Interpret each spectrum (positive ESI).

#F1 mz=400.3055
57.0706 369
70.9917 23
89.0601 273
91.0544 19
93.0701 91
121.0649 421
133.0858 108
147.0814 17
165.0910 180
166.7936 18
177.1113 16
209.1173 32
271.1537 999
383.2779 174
Likely Triton X-45(n=4), CC(C)(C)CC(C)(C)c1ccc(OCCOCCOCCOCCO)cc1 (C22H38O5, [M+NH4]+). RT = 6.6 min.
Ranked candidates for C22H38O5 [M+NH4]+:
  Triton X-45(n=4), CC(C)(C)CC(C)(C)c1ccc(OCCOCCOCCOCCO)cc1 (79%)
  none of these (21%)
Peak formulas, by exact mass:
  57.0706 C4H9+ from *C(C)(C)C
  93.0701 C7H9+
  121.0649 C8H9O+
  165.0910 C10H13O2+
  271.1537 C14H23O5+ from *c1ccc(OCCOCCOCCOCCO)cc1

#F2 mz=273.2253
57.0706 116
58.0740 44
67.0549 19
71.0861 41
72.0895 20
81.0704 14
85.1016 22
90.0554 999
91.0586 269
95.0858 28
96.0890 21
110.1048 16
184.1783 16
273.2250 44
A weak lead: FA 12:0 amide of alanine, C15H29NO3, [M+H]+. The selected precursor is its M+1 isotope peak. RT = 6.3 min

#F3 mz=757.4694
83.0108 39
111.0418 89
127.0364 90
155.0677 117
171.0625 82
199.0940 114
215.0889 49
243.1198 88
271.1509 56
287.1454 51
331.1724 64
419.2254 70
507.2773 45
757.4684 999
[M+Na]+ of C38H70O13; a weak lead is CC(C)(C)CC(C)(C)c1ccc(OCCOCCOCCOCCOCCOCCOCCOCCOCCOCCOCCOCCO)cc1 or something close to it. RT = 6.5 min.
Ranked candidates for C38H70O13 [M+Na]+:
  CC(C)(C)CC(C)(C)c1ccc(OCCOCCOCCOCCOCCOCCOCCOCCOCCOCCOCCOCCO)cc1 (32%)
  CCCCCCCCc1ccc(OCCOCCOCCOCCOCCOCCOCCOCCOCCOCCOCCOCCO)cc1 (18%)
  CC(C)(C)CC(C)(C)C(O)(COCCOCCOCCOCCOCCOCCOCCOCCOCCOCCOCCO)c1ccccc1 (4%)
  none of these (46%)
Peak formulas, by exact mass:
  83.0108 C2H4NaO2+
  111.0418 C4H8NaO2+
  127.0364 C4H8NaO3+
  155.0677 C6H12NaO3+
  171.0625 C6H12NaO4+
  199.0940 C8H16NaO4+
  215.0889 C8H16NaO5+
  243.1198 C10H20NaO5+
  331.1724 C14H28NaO7+
  419.2254 C18H36NaO9+
  507.2773 C22H44NaO11+
  757.4684 C38H70NaO13+ (precursor)

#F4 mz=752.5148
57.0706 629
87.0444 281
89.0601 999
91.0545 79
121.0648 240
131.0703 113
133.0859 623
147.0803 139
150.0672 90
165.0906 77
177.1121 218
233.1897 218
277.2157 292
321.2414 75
Tentatively CC(C)(C)CC(C)(C)c1ccc(OCCOCCOCCOCCOCCOCCOCCOCCOCCOCCOCCOCCO)cc1 (C38H70O13, [M+NH4]+). RT = 6.6 min.
Ranked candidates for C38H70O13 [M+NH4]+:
  CC(C)(C)CC(C)(C)c1ccc(OCCOCCOCCOCCOCCOCCOCCOCCOCCOCCOCCOCCO)cc1 (57%)
  CCCCCCCCc1ccc(OCCOCCOCCOCCOCCOCCOCCOCCOCCOCCOCCOCCO)cc1 (8%)
  none of these (35%)
Peak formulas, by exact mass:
  57.0706 C4H9+
  87.0444 C4H7O2+
  89.0601 C4H9O2+
  91.0545 C7H7+
  121.0648 C8H9O+
  131.0703 C6H11O3+
  133.0859 C6H13O3+
  147.0803 C10H11O+
  165.0906 C10H13O2+
  177.1121 C8H17O4+
  233.1897 C16H25O+
  277.2157 C18H29O2+

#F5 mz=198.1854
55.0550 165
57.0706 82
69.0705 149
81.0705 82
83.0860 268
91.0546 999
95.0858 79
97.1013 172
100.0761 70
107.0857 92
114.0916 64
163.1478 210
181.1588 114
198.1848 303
Composition C12H24NO+; not identified further. A better scan would help confirm this. RT = 8.3 min.
Peak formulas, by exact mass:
  55.0550 C4H7+
  57.0706 C4H9+
  69.0705 C5H9+
  81.0705 C6H9+
  83.0860 C6H11+
  91.0546 C7H7+
  95.0858 C7H11+
  97.1013 C7H13+
  100.0761 C5H10NO+ loss of C7H14
  107.0857 C8H11+ loss of C4H13NO
  114.0916 C6H12NO+ loss of C6H12
  163.1478 C12H19+ loss of H2O + NH3
  181.1588 C12H21O+ loss of NH3
  198.1848 C12H24NO+ (precursor)

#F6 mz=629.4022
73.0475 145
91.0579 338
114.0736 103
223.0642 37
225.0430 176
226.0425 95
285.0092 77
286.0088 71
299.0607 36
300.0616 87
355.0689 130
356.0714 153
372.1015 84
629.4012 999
Composition C35H58NaO8+; not identified further. This ion alone may not settle the call. Some main peaks are unassigned, so the spectrum may be mixed. RT = 8.9 min

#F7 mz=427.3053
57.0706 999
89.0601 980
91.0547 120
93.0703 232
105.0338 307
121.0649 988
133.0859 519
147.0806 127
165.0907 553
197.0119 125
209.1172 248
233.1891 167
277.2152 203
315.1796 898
Tentatively CC(C)(C)CC(C)(C)c1ccc(OCCOCCOCCOCCOCCO)cc1 (C24H42O6, [M+H]+). Class: Benzene and substituted derivatives. RT = 6.6 min.
Ranked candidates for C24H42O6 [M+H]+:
  CC(C)(C)CC(C)(C)c1ccc(OCCOCCOCCOCCOCCO)cc1 (69%)
  none of these (31%)
Peak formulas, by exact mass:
  57.0706 C4H9+
  91.0547 C7H7+
  93.0703 C7H9+
  105.0338 C7H5O+
  121.0649 C8H9O+
  147.0806 C10H11O+
  165.0907 C10H13O2+
  209.1172 C12H17O3+
  315.1796 C16H27O6+

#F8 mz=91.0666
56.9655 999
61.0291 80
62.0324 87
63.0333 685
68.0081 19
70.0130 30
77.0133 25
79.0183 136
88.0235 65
Not annotated. RT = 0.9 min

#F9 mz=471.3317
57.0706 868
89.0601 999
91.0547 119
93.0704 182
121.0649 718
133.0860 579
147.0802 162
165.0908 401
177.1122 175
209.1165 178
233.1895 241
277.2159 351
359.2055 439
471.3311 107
Likely CC(C)(C)CC(C)(C)c1ccc(OCCOCCOCCOCCOCCOCCO)cc1 (C26H46O7, [M+H]+). Class: Benzene and substituted derivatives. RT = 6.6 min.
Ranked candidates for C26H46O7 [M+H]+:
  CC(C)(C)CC(C)(C)c1ccc(OCCOCCOCCOCCOCCOCCO)cc1 (76%)
  none of these (24%)
Peak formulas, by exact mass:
  57.0706 C4H9+ from *C(C)(C)C
  91.0547 C7H7+
  93.0704 C7H9+
  121.0649 C8H9O+
  147.0802 C10H11O+
  165.0908 C10H13O2+
  277.2159 C18H29O2+ from *CCOCCOc1ccc(C(C)(C)CC(C)(C)C)cc1
  471.3311 C26H47O7+ (precursor)

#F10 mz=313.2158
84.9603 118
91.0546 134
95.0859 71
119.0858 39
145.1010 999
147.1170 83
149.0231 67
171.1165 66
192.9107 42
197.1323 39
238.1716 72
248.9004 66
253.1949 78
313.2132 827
Candidate ion formulas, none certain: C21H29O2+ (score 0.73, explains 68%). The first would be C21H28O2 as [M+H]+. Assuming C21H29O2+: fragment formulas: 253.1949 C19H25+, 171.1165 C13H15+, 147.1170 C11H15+, 145.1010 C11H13+, 95.0859 C7H11+, 91.0546 C7H7+. RT = 6.4 min

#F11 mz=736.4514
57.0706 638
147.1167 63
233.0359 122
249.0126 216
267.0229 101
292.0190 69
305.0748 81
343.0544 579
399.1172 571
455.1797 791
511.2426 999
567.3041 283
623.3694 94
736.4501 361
Fragments with one fitting formula: 147.1167 C11H15+, 57.0706 C4H9+. RT = 10.8 min

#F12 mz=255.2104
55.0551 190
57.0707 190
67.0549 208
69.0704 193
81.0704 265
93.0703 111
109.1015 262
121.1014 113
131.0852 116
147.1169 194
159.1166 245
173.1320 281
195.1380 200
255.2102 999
Ion formula probably C19H27+. RT = 8.9 min.
Peak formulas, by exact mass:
  55.0551 C4H7+
  57.0707 C4H9+
  67.0549 C5H7+
  69.0704 C5H9+
  81.0704 C6H9+
  93.0703 C7H9+
  109.1015 C8H13+
  121.1014 C9H13+
  131.0852 C10H11+
  147.1169 C11H15+
  159.1166 C12H15+ loss of C7H12
  173.1320 C13H17+ loss of C6H10
  255.2102 C19H27+ (precursor)

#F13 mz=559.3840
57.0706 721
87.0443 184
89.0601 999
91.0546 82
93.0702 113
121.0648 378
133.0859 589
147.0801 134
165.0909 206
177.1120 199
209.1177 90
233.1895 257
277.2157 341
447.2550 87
Tentatively Anapoe-X-114, CC(C)(C)CC(C)(C)c1ccc(OCCOCCOCCOCCOCCOCCOCCOCCO)cc1 (C30H54O9, [M+H]+). Class: Benzene and substituted derivatives. RT = 6.6 min.
Ranked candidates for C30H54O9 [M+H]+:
  Anapoe-X-114, CC(C)(C)CC(C)(C)c1ccc(OCCOCCOCCOCCOCCOCCOCCOCCO)cc1 (70%)
  none of these (30%)
Peak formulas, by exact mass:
  57.0706 C4H9+
  87.0443 C4H7O2+
  89.0601 C4H9O2+
  91.0546 C7H7+
  93.0702 C7H9+
  121.0648 C8H9O+
  133.0859 C6H13O3+
  147.0801 C10H11O+
  165.0909 C10H13O2+
  177.1120 C8H17O4+
  209.1177 C12H17O3+
  233.1895 C16H25O+
  277.2157 C18H29O2+

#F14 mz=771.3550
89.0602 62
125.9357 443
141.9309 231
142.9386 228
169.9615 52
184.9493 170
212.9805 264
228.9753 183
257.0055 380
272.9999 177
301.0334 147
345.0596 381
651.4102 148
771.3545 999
Fragments with one fitting formula: 89.0602 C4H9O2+. RT = 6.2 min

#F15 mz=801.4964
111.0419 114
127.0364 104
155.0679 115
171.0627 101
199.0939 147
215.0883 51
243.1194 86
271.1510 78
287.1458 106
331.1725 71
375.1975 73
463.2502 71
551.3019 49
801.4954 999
Tentatively Triton X-100.13, CC(C)(C)CC(C)(C)c1ccc(OCCOCCOCCOCCOCCOCCOCCOCCOCCOCCOCCOCCOCCO)cc1 (C40H74O14, [M+Na]+). RT = 6.5 min.
Ranked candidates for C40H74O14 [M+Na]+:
  Triton X-100.13, CC(C)(C)CC(C)(C)c1ccc(OCCOCCOCCOCCOCCOCCOCCOCCOCCOCCOCCOCCOCCO)cc1 (55%)
  CCCCCCCCc1ccc(OCCOCCOCCOCCOCCOCCOCCOCCOCCOCCOCCOCCOCCO)cc1 (5%)
  none of these (40%)
Peak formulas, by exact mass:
  111.0419 C4H8NaO2+
  127.0364 C4H8NaO3+
  155.0679 C6H12NaO3+
  171.0627 C6H12NaO4+
  199.0939 C8H16NaO4+
  271.1510 C12H24NaO5+
  331.1725 C14H28NaO7+
  375.1975 C25H27O3+
  801.4954 C40H74NaO14+ (precursor)

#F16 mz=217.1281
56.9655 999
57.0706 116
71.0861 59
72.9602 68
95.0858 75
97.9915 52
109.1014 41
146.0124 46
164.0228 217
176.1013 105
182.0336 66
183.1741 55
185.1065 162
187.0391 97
Fragments with one fitting formula: 71.0861 C5H11+, 57.0706 C4H9+. RT = 6.2 min

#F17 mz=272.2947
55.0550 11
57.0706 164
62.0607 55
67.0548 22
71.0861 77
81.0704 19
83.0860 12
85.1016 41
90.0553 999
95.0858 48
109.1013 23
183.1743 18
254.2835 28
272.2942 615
Ion formula probably C17H38NO+. Some main peaks are unassigned, so the spectrum may be mixed. RT = 6.2 min

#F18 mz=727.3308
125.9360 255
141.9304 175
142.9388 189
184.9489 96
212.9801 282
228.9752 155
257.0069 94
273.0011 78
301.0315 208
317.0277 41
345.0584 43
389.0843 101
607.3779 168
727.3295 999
Not annotated. RT = 6.1 min

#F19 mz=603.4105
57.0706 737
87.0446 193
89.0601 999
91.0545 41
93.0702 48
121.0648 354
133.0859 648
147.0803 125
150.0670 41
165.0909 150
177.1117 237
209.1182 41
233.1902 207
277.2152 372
Tentatively Igepal CA, CC(C)(C)CC(C)(C)c1ccc(OCCOCCOCCOCCOCCOCCOCCOCCOCCO)cc1 (C32H58O10, [M+H]+). Class: Benzene and substituted derivatives. RT = 6.6 min.
Ranked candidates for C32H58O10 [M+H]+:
  Igepal CA, CC(C)(C)CC(C)(C)c1ccc(OCCOCCOCCOCCOCCOCCOCCOCCOCCO)cc1 (57%)
  none of these (43%)
Peak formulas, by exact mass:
  57.0706 C4H9+
  87.0446 C4H7O2+
  89.0601 C4H9O2+
  91.0545 C7H7+
  93.0702 C7H9+
  121.0648 C8H9O+
  133.0859 C6H13O3+
  147.0803 C10H11O+
  165.0909 C10H13O2+
  177.1117 C8H17O4+
  209.1182 C12H17O3+
  233.1902 C16H25O+

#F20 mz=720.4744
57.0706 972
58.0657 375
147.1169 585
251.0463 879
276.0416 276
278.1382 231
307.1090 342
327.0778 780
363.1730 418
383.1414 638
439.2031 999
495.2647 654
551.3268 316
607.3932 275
Fragments with one fitting formula: 147.1169 C11H15+, 58.0657 C3H8N+, 57.0706 C4H9+. RT = 10.6 min

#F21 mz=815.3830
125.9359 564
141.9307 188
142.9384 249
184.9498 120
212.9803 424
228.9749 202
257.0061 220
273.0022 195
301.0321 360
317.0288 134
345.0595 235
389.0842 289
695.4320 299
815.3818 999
Unknown. RT = 6.2 min

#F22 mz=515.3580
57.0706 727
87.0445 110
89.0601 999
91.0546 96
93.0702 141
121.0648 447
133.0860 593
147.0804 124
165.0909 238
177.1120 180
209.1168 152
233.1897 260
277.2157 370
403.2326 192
Likely CC(C)(C)CC(C)(C)c1ccc(OCCOCCOCCOCCOCCOCCOCCO)cc1 (C28H50O8, [M+H]+). RT = 6.6 min.
Ranked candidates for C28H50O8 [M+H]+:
  CC(C)(C)CC(C)(C)c1ccc(OCCOCCOCCOCCOCCOCCOCCO)cc1 (72%)
  none of these (28%)
Peak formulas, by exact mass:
  57.0706 C4H9+ from *C(C)(C)C
  87.0445 C4H7O2+
  91.0546 C7H7+
  93.0702 C7H9+
  121.0648 C8H9O+
  147.0804 C10H11O+
  165.0909 C10H13O2+
  209.1168 C12H17O3+
  233.1897 C16H25O+ from *CCOc1ccc(C(C)(C)CC(C)(C)C)cc1
  277.2157 C18H29O2+ from *CCOCCOc1ccc(C(C)(C)CC(C)(C)C)cc1
  403.2326 C20H35O8+ from *c1ccc(OCCOCCOCCOCCOCCOCCOCCO)cc1

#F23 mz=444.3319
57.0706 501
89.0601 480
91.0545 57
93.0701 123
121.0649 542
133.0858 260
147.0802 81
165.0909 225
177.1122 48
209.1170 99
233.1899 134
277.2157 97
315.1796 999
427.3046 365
Likely CC(C)(C)CC(C)(C)c1ccc(OCCOCCOCCOCCOCCO)cc1 (C24H42O6, [M+NH4]+). Class: Benzene and substituted derivatives. RT = 6.6 min.
Ranked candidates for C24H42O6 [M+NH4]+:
  CC(C)(C)CC(C)(C)c1ccc(OCCOCCOCCOCCOCCO)cc1 (77%)
  none of these (23%)
Peak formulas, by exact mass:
  57.0706 C4H9+ from *C(C)(C)C
  91.0545 C7H7+
  93.0701 C7H9+
  121.0649 C8H9O+
  147.0802 C10H11O+
  165.0909 C10H13O2+
  209.1170 C12H17O3+
  233.1899 C16H25O+ from *CCOc1ccc(C(C)(C)CC(C)(C)C)cc1
  315.1796 C16H27O6+ from *c1ccc(OCCOCCOCCOCCOCCO)cc1
  427.3046 C24H43O6+ loss of NH3

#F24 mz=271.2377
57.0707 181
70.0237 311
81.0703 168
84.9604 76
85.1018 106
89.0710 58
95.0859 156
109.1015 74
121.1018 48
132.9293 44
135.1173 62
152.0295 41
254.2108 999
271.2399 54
Ion formula probably C15H31N2O2+. RT = 5.9 min

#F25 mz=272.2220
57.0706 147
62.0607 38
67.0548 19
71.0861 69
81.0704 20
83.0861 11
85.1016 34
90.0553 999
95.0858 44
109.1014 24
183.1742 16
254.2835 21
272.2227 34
Likely formula C15H29NO3 ([M+H]+, ion C15H30NO3+). Class: Carboxylic acids and derivatives. RT = 6.2 min.
Ranked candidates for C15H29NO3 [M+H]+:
  2-(dodecanoylamino)propanoic acid, CCCCCCCCCCCC(=O)NC(C)C(=O)O (30%)
  N-Dodecanoyl-N-methylglycine, CCCCCCCCCCCC(=O)N(C)CC(=O)O (13%)
  none of these (57%)
Peak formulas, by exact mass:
  57.0706 C4H9+
  71.0861 C5H11+
  90.0553 C3H8NO2+
  95.0858 C7H11+
  272.2227 C15H30NO3+ (precursor)

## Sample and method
Acquired on: Q Exactive Plus
Preparation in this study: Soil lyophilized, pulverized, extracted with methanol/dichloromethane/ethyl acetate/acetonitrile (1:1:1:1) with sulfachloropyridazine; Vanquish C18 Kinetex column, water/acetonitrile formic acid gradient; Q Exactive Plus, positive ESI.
Sample: method: C18 reverse phase, positive mode, Q Exactive Plus; extract: methanol/dichloromethane/ethyl acetate/acetonitrile 1:1:1:1; state: OH; setting: city: Pataskala; material: backyard soil
Dataset: Universtiy of Oklahoma USA soils 2019
MassIVE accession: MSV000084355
